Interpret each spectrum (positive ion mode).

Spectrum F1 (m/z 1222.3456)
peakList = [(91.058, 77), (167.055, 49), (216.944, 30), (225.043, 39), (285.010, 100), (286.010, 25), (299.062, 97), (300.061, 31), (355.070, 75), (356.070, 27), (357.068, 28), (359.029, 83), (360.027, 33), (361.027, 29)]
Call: Likely siloxane background ion. Retention 12.8 min.

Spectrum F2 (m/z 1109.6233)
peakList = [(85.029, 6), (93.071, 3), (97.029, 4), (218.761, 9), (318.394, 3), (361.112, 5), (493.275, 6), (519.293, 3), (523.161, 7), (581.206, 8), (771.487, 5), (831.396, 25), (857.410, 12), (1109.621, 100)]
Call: Small ions: 97.029 C5H5O2+, 85.029 C4H5O2+. Retention 12.9 min.

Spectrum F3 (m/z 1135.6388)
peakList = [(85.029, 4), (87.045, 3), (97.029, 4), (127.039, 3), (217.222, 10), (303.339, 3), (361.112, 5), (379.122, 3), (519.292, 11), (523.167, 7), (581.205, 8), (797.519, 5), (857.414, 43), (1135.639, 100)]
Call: Small ions: 127.039 C6H7O3+, 97.029 C5H5O2+, 87.045 C4H7O2+, 85.029 C4H5O2+. Retention 12.9 min.

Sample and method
Source: Trichormus variabilis ATCC 29413
MS platform: Q Exactive HF
Study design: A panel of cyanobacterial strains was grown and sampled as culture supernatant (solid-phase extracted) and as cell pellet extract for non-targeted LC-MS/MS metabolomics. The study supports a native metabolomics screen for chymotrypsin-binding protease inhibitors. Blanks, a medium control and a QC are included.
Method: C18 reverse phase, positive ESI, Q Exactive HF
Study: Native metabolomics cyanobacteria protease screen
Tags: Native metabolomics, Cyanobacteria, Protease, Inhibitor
